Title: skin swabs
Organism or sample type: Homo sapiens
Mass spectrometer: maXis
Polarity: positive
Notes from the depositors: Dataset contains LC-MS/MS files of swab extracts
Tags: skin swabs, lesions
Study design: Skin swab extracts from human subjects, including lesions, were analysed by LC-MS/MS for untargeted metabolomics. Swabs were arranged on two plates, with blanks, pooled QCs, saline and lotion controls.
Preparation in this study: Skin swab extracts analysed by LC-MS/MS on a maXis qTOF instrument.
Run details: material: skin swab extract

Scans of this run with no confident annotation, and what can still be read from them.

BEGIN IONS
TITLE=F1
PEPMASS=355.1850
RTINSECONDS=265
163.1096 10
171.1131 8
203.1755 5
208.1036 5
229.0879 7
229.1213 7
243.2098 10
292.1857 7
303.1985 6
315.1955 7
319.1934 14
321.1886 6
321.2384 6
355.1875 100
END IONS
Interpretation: Ion formula probably C20H28NaO4+. Another ion of the same compound would help confirm this.
Assigned peaks: m/z 229.0879 C14H13O3+ | m/z 303.1985 C19H27O3+ loss of CHNaO | m/z 319.1934 C19H27O4+ loss of CHNa | m/z 355.1875 C20H28NaO4+ precursor

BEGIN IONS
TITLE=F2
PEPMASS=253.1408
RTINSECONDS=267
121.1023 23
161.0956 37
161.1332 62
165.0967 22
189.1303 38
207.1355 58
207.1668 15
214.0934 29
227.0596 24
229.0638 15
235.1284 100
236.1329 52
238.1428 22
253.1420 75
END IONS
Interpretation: Ion formula probably C14H21O4+. A better scan would help confirm this.

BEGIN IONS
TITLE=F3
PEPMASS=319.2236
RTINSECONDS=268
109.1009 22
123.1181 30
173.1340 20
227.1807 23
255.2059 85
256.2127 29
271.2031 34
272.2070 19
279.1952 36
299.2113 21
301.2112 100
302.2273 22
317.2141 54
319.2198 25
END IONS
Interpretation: Ion formula probably C20H31O3+. A better scan would help confirm this.

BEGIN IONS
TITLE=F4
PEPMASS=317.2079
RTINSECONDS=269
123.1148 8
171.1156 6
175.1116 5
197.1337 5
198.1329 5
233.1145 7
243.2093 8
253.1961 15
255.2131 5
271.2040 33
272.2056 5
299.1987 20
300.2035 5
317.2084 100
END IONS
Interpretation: Likely formula C20H28O3 ([M+H]+, ion C20H29O3+).
Assigned peaks: m/z 123.1148 C9H15+ | m/z 171.1156 C13H15+ | m/z 175.1116 C12H15O+ | m/z 197.1337 C15H17+ | m/z 233.1145 C14H17O3+ loss of C6H12 | m/z 243.2093 C18H27+ loss of C2H2O3 | m/z 253.1961 C19H25+ loss of CH2O2 + H2O | m/z 255.2131 C19H27+ loss of CH2O3 | m/z 271.2040 C19H27O+ loss of CH2O2 | m/z 299.1987 C20H27O2+ loss of H2O | m/z 317.2084 C20H29O3+ precursor

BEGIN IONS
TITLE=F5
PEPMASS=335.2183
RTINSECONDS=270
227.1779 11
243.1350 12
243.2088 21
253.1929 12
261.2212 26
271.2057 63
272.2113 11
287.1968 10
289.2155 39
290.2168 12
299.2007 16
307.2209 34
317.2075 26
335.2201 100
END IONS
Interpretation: Ion formula probably C20H31O4+.
Assigned peaks: m/z 227.1779 C17H23+ | m/z 243.2088 C18H27+ loss of C2H4O4 | m/z 253.1929 C19H25+ loss of CH6O4 | m/z 261.2212 C18H29O+ loss of C2H2O3 | m/z 271.2057 C19H27O+ loss of CH2O2 + H2O | m/z 287.1968 C19H27O2+ loss of CH4O2 | m/z 289.2155 C19H29O2+ loss of CH2O2 | m/z 299.2007 C20H27O2+ loss of 2 H2O | m/z 317.2075 C20H29O3+ loss of H2O | m/z 335.2201 C20H31O4+ precursor

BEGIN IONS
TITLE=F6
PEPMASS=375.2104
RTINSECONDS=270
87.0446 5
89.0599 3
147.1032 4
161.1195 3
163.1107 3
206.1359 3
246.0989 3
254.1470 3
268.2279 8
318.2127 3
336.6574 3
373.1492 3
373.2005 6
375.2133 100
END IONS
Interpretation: Ion formula probably C20H32NaO5+. Another ion of the same compound would help confirm this.

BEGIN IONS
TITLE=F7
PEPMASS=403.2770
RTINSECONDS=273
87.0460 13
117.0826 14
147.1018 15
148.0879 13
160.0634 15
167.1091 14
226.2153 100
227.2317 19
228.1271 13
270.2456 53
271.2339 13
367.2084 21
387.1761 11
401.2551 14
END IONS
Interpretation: Ion formula probably C20H39N2O6+. A better scan would help confirm this.
Assigned peaks: m/z 147.1018 C7H15O3+ | m/z 226.2153 C14H28NO+ | m/z 270.2456 C16H32NO2+
Chance of each structure for C20H38N2O6 [M+H]+: CCCCCCCCCCCC(=O)N(CCO)CCN(CC(=O)O)CC(=O)O (0.15) | CCCCCCCCCCCC(=O)NCCN(CCOCC(=O)O)CC(=O)O (0.04) | none of these (0.81)

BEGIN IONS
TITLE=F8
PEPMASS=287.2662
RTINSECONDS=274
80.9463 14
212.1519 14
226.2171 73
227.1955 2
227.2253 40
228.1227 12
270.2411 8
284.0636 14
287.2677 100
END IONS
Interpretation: Ion formula probably C16H35N2O2+. A better scan would help confirm this.
Assigned peaks: m/z 226.2171 C14H28NO+ loss of C2H7NO | m/z 270.2411 C16H32NO2+ loss of NH3 | m/z 287.2677 C16H35N2O2+ precursor

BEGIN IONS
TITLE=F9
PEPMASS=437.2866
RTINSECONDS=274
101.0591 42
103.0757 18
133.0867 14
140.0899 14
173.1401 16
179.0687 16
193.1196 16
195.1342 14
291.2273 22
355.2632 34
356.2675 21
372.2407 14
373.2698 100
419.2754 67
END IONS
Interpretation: Ion formula probably C25H41O6+. A better scan would help confirm this.
Assigned peaks: m/z 101.0591 C5H9O2+ | m/z 103.0757 C5H11O2+ | m/z 179.0687 C10H11O3+ | m/z 355.2632 C24H35O2+ loss of CH6O4 | m/z 373.2698 C24H37O3+ loss of CH2O2 + H2O | m/z 419.2754 C25H39O5+ loss of H2O
Chance of each structure for C25H40O6 [M+H]+: Lancifodilactone F, CC(C(=O)O)C1CCC2(C)C3CCC(C(C)(O)CO)C4(CCC(=O)O4)CC3CCC12C (0.11) | none of these (0.89)

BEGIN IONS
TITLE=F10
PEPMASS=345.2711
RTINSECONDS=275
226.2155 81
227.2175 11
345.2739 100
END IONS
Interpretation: Tentatively CCCCCCCCCCCC(=O)NCCN(CCO)CC(=O)O or a related isomer (C18H36N2O4, [M+H]+).
Assigned peaks: m/z 226.2155 C14H28NO+ | m/z 345.2739 C18H37N2O4+ precursor
Chance of each structure for C18H36N2O4 [M+H]+: CCCCCCCCCCCC(=O)NCCN(CCO)CC(=O)O (0.69) | none of these (0.31)

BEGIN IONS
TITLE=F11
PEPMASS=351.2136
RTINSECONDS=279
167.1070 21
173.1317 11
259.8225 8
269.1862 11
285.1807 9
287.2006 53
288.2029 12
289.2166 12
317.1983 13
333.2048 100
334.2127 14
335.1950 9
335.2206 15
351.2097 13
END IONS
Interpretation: Ion formula probably C20H31O5+.
Assigned peaks: m/z 167.1070 C10H15O2+ | m/z 173.1317 C13H17+ | m/z 287.2006 C19H27O2+ loss of CH2O2 + H2O | m/z 289.2166 C19H29O2+ loss of CH2O3 | m/z 333.2048 C20H29O4+ loss of H2O

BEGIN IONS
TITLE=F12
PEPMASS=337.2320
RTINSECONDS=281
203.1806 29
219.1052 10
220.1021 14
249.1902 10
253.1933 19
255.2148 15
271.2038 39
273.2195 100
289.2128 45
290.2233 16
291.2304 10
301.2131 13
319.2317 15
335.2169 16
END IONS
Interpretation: Ion formula probably C20H31O4+. What was isolated is the M+2 isotope of that ion.

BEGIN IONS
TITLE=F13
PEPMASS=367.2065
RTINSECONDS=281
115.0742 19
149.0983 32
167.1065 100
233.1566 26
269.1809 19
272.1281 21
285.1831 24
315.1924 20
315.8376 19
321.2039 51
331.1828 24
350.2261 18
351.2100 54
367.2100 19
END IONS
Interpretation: Neutral losses: 2 H2O to 331.1828, CH2O2 to 321.2039. Formula: undetermined. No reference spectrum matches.

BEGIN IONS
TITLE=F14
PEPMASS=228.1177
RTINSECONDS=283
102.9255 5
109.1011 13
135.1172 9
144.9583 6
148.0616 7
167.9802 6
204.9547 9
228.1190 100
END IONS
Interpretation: Ion formula probably C9H19NNaO4+. Another ion of the same compound would help confirm this.

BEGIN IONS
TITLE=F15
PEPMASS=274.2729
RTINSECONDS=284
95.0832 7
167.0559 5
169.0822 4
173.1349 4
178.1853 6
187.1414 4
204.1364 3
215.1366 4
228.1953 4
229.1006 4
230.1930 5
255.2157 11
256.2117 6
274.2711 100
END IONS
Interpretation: Ion formula probably C16H36NO2+. A better scan would help confirm this.
